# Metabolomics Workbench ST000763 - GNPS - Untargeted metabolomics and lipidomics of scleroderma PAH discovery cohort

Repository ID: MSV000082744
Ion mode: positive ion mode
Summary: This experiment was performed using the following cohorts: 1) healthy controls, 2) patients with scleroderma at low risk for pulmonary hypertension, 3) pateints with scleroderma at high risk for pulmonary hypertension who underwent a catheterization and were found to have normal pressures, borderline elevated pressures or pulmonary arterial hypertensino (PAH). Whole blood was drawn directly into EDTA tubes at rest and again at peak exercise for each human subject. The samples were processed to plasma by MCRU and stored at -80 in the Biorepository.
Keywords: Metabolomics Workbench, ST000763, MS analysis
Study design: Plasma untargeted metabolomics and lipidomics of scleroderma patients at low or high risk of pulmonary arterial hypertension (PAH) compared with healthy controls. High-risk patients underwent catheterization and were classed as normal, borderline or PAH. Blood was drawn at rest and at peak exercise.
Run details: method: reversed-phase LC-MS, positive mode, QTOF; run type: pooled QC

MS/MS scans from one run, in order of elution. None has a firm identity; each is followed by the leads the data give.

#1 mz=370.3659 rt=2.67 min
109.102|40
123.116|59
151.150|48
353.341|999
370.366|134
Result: Neutral losses: NH3 to 353.341. Tentative formulas, best first: C23H48NO2+ (score 0.65, explains 40%). If right, neutral C23H47NO2, [M+H]+. If C23H48NO2+: peaks explained: 353.341 C23H45O2+, 109.102 C8H13+. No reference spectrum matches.

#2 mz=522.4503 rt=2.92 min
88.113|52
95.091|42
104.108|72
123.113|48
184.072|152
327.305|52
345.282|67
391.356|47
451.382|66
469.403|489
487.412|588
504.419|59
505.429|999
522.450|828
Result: Low-mass fragments fit 104.108 C5H14NO+, 88.113 C5H14N+. No confident formula. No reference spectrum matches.

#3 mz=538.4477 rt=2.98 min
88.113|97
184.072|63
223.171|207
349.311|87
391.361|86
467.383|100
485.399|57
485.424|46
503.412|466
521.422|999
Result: Neutral losses: NH3 to 521.422, H2O + NH3 to 503.412. No confident formula. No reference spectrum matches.

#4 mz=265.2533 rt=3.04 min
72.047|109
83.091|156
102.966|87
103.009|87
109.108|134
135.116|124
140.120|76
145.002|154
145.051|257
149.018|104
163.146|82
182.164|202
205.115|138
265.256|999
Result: No confident formula. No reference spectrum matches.

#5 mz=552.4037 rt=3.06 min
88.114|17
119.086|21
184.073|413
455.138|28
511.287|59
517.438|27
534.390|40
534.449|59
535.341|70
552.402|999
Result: Likely formula C28H58NO7P ([M+H]+, ion C28H59NO7P+). Class: Glycerophospholipids.
Fragment ions: 119.086 C9H11+; 184.073 C5H15NO4P+; 534.390 C28H57NO6P+ loss of H2O; 552.402 C28H59NO7P+ precursor
Candidates for C28H58NO7P [M+H]+, with the chance of each: CC(C)CCCCCCCCCCCCCC(C)CC(=O)OCC(O)COP(=O)([O-])OCC[N+](C)(C)C, p=12%; CCCCCCCCCCCCCCCCOC(C)(C)C(COP(=O)([O-])OCC[N+](C)(C)C)OC(C)=O, p=4%; other, p=84%

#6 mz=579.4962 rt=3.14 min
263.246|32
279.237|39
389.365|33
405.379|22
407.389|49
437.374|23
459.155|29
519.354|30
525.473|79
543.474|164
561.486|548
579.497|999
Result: Tentative composition C36H67O5+. This scan alone may not settle the call.
Fragment ions: 389.365 C23H49O4+; 407.389 C27H51O2+; 561.486 C36H65O4+ loss of H2O; 579.497 C36H67O5+ precursor

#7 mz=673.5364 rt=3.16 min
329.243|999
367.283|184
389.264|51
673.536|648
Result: Tentative formulas, best first: C37H73N2O8+ (score 0.36, explains 95%). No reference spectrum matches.

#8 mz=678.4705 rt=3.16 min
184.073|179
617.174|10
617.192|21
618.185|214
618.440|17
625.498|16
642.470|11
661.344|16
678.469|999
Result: Tentative composition C35H69NO9P+.
